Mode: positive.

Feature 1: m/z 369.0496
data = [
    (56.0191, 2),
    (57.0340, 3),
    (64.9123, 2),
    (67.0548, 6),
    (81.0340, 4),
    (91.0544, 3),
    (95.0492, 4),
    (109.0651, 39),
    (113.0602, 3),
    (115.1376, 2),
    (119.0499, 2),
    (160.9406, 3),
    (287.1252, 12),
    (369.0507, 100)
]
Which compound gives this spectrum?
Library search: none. No formula scored well. Small ions: 113.0602 C6H9O2+, 91.0544 C7H7+, 81.0340 C5H5O+, 67.0548 C5H7+, 57.0340 C3H5O+. Retention time: 2.2 min.

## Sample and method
Sample origin: Cyanobacteria
MS platform: Q Exactive
Method: Q Exactive positive, data-dependent top 9
Title: Cyanobacteria 2286 metabolomics on Q Exactive
Keywords: Cyanobacteria
Repository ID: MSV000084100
